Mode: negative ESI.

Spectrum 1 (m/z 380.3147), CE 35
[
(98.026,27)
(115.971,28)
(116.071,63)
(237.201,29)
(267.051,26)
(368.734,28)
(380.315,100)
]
Composition C23H42NO3-; not identified further. This scan alone may not settle the call. The spectrum may be mixed. Retention time: 139 s.

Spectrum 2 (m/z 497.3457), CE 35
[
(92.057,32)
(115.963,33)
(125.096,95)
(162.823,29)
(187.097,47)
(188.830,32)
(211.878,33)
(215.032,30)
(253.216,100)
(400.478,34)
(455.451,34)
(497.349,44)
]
Composition C28H49O7-; not identified further. This scan alone may not settle the call. Retention time: 140 s.

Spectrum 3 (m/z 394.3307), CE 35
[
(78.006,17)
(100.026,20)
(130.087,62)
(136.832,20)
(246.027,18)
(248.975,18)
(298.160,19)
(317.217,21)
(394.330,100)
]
Composition C24H44NO3-; not identified further. This scan alone may not settle the call. The spectrum may be mixed. Retention time: 141 s.

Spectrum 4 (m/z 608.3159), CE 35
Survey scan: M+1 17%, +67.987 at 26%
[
(100.933,16)
(112.985,100) "C2H2NaO4-"
(210.112,14)
(276.028,16)
(325.716,18)
(371.092,15)
]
Ion formula probably C26H52NNaO11P-. This ion alone may not settle the call. Confidence 0.88. Retention time: 142 s.

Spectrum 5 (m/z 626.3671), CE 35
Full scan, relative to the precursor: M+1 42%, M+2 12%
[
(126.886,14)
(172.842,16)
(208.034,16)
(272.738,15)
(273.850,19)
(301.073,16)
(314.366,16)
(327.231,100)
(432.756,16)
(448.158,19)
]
Ion formula probably C29H57NO11P-. This ion alone may not settle the call. Retention time: 142 s.

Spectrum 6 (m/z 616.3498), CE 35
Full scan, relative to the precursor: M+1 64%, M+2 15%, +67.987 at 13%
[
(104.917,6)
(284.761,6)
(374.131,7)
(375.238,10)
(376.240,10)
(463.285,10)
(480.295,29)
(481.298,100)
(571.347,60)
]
Tentative formulas, best first: C27H55NO12P- (88% of fragment height). Retention time: 143 s.

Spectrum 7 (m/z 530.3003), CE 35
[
(85.048,23)
(100.917,22)
(175.210,22)
(252.923,24)
(255.231,78) "C16H31O2-"
(419.251,25) "C22H41ClO3P-"
(480.308,100)
]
Likely the lipid LPC 16:0 (C24H50NO7P, [M+Cl]-). This scan alone may not settle the call. Confidence 0.79. The spectrum may be mixed. Retention time: 143 s.

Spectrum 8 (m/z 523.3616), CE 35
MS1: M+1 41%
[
(112.985,44)
(125.096,100) "C8H13O-"
(168.879,30)
(187.096,43) "C9H15O4-"
(188.848,32)
(279.231,88) "C18H31O2-"
(391.232,47)
(523.363,45) "precursor"
]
Ion formula probably C30H51O7-. Retention time: 144 s.

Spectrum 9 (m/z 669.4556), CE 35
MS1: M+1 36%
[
(125.096,46) "C8H13O-"
(138.089,9)
(168.005,10)
(187.097,25) "C9H15O4-"
(255.231,38) "C16H31O2-"
(272.917,10)
(317.044,11)
(377.353,10)
(669.456,100) "precursor"
]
Ion formula probably C37H65O10-. Retention time: 145 s.

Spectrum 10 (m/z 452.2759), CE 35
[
(130.065,3)
(153.172,3)
(168.099,3)
(196.037,9) "C5H11NO5P-"
(255.231,100) "C16H31O2-"
(295.230,3)
(328.723,3)
(339.132,3)
(353.764,3)
(388.293,5)
(406.304,6)
(452.276,43) "precursor"
]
Likely the lipid LPE 16:0 (C21H44NO7P, [M-H]-). Confidence 0.75. The spectrum may be mixed. Retention time: 145 s.

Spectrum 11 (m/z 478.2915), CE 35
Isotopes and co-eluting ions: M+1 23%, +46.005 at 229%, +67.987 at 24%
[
(88.971,8)
(89.909,9)
(145.843,8)
(232.992,9)
(281.247,100) "C18H33O2-"
(478.292,42) "precursor"
]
Likely the lipid LPE 18:1 (C23H46NO7P, [M-H]-). Confidence 0.70. Retention time: 146 s.

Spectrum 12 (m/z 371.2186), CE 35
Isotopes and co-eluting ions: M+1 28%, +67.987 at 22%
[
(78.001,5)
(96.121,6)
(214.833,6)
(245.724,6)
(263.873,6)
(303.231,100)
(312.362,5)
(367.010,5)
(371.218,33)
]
Tentative formulas, best first: C23H31O4- (38% of fragment height). Retention time: 146 s.

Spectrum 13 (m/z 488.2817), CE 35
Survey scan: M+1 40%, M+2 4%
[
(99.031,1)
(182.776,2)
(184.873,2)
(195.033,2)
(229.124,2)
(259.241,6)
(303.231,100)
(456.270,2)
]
Tentative formulas, best first: C24H42NO9- (87% of fragment height). Retention time: 146 s.

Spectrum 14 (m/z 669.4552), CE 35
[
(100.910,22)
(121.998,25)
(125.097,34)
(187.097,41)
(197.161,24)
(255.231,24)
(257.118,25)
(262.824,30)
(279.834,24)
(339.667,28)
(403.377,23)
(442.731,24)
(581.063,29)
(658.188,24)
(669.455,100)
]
Composition C37H65O10-; not identified further. This scan alone may not settle the call. Retention time: 148 s.

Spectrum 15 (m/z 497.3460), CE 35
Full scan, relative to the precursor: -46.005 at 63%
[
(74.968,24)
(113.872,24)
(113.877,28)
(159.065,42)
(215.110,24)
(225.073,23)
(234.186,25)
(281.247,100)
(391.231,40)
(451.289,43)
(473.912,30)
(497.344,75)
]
Composition C28H49O7-; not identified further. This scan alone may not settle the call. Retention time: 148 s.

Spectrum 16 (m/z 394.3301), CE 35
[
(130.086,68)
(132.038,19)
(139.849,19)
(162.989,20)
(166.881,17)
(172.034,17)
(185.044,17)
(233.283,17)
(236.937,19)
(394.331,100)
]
Composition C24H44NO3-; not identified further. This scan alone may not settle the call. The spectrum may be mixed. Retention time: 148 s.

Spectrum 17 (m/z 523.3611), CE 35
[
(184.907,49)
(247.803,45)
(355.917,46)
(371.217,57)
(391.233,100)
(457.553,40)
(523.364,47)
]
Composition C30H51O7-; not identified further. This scan alone may not settle the call. Some main peaks are unassigned, so the spectrum may be mixed. Retention time: 149 s.

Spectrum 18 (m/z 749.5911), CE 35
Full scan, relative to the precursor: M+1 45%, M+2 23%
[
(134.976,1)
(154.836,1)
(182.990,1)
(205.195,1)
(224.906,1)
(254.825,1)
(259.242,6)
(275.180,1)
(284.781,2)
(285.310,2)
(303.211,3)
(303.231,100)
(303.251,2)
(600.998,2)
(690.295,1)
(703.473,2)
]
Tentative formulas, best first: C45H81O8- (59% of fragment height); C40H81N2O10- (63% of fragment height). If right, neutral C45H82O8, [M-H]-. Under C45H81O8-: assigned ions: 303.231 C20H31O2-, 259.242 C19H31-. Retention time: 151 s.

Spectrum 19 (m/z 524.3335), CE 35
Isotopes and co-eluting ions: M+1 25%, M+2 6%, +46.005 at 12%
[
(78.958,7) "O3P-"
(152.995,7) "C3H6O5P-"
(168.042,4) "C4H11NO4P-"
(224.068,10) "C7H15NO5P-"
(239.236,8) "C16H31O-"
(375.228,2)
(437.265,6) "C21H42O7P- (C4H9NO lost)"
(464.312,100) "C23H47NO6P- (C2H4O2 lost)"
(524.334,2) "precursor"
]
Ion C25H51NO8P-, likely [M+HCOO]- of C24H50NO6P; structure open. Confidence 0.97. Retention time: 151 s.

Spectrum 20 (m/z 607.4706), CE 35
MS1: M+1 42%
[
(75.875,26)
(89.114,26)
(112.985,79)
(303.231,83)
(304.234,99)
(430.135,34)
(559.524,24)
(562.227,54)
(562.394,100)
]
Ion formula probably C40H63O4-. This scan alone may not settle the call. Some main peaks are unassigned, so the spectrum may be mixed. Retention time: 151 s.

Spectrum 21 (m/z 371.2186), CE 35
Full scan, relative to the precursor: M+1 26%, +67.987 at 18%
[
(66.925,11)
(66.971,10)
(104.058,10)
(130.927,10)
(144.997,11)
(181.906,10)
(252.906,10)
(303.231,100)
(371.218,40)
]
Tentative formulas, best first: C23H31O4- (31% of fragment height). Retention time: 152 s.

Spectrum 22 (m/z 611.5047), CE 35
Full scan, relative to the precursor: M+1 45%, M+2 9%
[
(279.231,100) "C18H31O2-"
(331.254,1)
(391.231,1)
(565.371,2)
(565.418,1)
]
Ion formula probably C40H67O4-. Confidence 0.85. Retention time: 152 s.

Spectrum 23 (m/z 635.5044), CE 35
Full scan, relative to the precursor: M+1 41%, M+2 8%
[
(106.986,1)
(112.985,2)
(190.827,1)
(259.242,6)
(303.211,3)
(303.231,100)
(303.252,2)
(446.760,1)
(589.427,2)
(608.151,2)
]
Tentative formulas, best first: C42H67O4- (67% of fragment height); C34H71N2O6S- (72% of fragment height). If right, neutral C42H68O4, [M-H]-. Under C42H67O4-: fragments: 303.231 C20H31O2-, 259.242 C19H31-. Retention time: 152 s.

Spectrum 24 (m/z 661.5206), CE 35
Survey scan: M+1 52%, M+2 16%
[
(105.100,1)
(112.985,2)
(117.921,1)
(123.892,1)
(279.231,3)
(285.257,7) "C21H33-"
(329.224,2)
(329.247,100) "C22H33O2-"
(481.297,2)
(482.298,2)
(483.296,5)
(553.199,1)
(615.394,5)
(615.445,1)
]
Ion formula probably C44H69O4-. Confidence 0.64. Retention time: 153 s.
Ranked candidates for C44H70O4 [M-H]-: CCC=CCC=CCC=CCC=CCC=CCCCCCC(=O)OC(C=CCC=CCC=CCCCCC)CCCCCCCC(=O)O, p=0.45 | none of these, p=0.55

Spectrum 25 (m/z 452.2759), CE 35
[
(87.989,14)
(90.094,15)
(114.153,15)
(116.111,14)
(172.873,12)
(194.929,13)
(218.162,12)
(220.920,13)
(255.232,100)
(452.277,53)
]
Ion formula probably C21H43NO7P-. The spectrum may be mixed. Retention time: 154 s.

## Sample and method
Organism: Homo sapiens
Acquired on: Obitrap ID-X Tribrid
Run details: decomposition stage: Fresh; method: HILIC, negative ESI, metabolomics; clinical group: deceased body donor; time: 2-10 days (fresh, pre-placement); material: tibial bone
Project: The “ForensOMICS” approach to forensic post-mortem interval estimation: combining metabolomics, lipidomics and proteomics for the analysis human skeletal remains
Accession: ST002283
